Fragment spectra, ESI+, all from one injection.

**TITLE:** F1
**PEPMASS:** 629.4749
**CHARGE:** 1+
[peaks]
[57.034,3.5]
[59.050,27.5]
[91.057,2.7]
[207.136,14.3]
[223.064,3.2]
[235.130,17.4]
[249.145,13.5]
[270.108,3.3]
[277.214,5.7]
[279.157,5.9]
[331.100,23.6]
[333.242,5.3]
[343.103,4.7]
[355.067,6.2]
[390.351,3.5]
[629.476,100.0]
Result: By mass alone: 59.050 C3H7O+, 57.034 C3H5O+. No confident formula. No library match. Retention time: 522 s.

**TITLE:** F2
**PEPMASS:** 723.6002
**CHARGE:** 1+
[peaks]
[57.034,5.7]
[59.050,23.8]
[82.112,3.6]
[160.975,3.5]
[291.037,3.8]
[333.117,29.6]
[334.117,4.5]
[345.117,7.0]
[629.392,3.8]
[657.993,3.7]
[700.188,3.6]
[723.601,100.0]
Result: By mass alone: 59.050 C3H7O+, 57.034 C3H5O+. No confident formula. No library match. Retention time: 527 s.

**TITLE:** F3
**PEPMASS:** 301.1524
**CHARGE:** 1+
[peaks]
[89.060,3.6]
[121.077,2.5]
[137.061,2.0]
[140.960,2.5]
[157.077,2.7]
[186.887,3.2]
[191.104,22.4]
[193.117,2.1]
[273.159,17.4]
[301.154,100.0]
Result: Ion C15H22N2NaO3+, likely [M+Na]+ of C15H22N2O3; structure open. Confidence 0.88. Retention time: 528 s.
Peaks:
  m/z 301.154 precursor
  m/z 273.159 C14H22N2NaO2+ (CO lost)
  m/z 191.104 C10H16NaO2+
  m/z 157.077 C10H9N2+

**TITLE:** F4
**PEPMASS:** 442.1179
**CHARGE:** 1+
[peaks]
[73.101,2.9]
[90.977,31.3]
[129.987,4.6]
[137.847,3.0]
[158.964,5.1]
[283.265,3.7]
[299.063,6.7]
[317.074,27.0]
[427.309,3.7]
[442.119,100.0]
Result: Likely Dolutegravir, CC1CCOC2Cn3cc(C(=O)NCc4ccc(F)cc4F)c(=O)c(O)c3C(=O)N12 (C20H19F2N3O5, [M+Na]+). Retention time: 536 s.

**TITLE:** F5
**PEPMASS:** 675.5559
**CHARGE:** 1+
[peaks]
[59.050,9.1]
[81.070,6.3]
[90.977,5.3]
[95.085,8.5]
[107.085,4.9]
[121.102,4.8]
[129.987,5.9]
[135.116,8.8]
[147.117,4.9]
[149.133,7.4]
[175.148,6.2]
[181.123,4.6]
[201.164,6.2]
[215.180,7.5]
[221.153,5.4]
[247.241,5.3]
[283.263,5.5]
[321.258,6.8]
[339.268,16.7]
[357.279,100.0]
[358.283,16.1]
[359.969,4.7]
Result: Ion C42H75O6+, likely [M+H]+ of C42H74O6; structure open. Likely class: Steroids and steroid derivatives. Confidence 0.83. Retention time: 565 s.
Peaks:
  m/z 357.279 C24H37O2+
  m/z 339.268 C24H35O+
  m/z 321.258 C24H33+
  m/z 283.263 C18H35O2+
  m/z 247.241 C18H31+
  m/z 221.153 C14H21O2+
  m/z 215.180 C16H23+
  m/z 201.164 C15H21+
  m/z 181.123 C11H17O2+
  m/z 175.148 C13H19+
  m/z 149.133 C11H17+
  m/z 147.117 C11H15+
  m/z 135.116 C10H15+
  m/z 121.102 C9H13+
  m/z 107.085 C8H11+
  m/z 95.085 C7H11+
  m/z 81.070 C6H9+
  m/z 59.050 C3H7O+
Candidates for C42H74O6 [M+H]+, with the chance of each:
  CCCCCCC(O)CCCCCCCCCCC(=O)OC1CCC2(C)C(CCC3C2CC(O)C2(C)C(C(C)CCC(=O)O)CCC32)C1 (in silico), p=0.08
  CCCCCCC(O)CCCCCCCCCCC(=O)OC1CCC2(C)C(C1)CC(O)C1C2CCC2(C)C(C(C)CCC(=O)O)CCC12 (in silico), p=0.06
  none of these, p=0.86

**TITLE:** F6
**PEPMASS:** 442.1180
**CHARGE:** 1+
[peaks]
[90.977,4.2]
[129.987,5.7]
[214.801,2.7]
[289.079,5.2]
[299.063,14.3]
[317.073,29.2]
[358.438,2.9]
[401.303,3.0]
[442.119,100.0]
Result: Tentatively Dolutegravir, CC1CCOC2Cn3cc(C(=O)NCc4ccc(F)cc4F)c(=O)c(O)c3C(=O)N12 (C20H19F2N3O5, [M+Na]+). Likely class: Pyridines and derivatives. Confidence 0.62. Retention time: 567 s.
Candidates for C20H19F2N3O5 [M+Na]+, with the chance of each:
  Dolutegravir, CC1CCOC2Cn3cc(C(=O)NCc4ccc(F)cc4F)c(=O)c(O)c3C(=O)N12, p=0.62
  CC1CCOC2Cn3cc(C(=O)NCc4c(F)cccc4F)c(=O)c(O)c3C(=O)N12, p=0.05
  COc1c2n(cc(C(=O)NCc3ccc(F)cc3F)c1=O)CC1OCC(C)N1C2=O, p=0.05
  none of these, p=0.28

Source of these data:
Organism: Homo sapiens
Instrument: Q Exactive
Sample metadata: treatment: stored dry (no buffer); method: C18 RP UHPLC positive, Q Exactive; material: stool
Dataset: Neurogerm Core buffer-stored samples.
Repository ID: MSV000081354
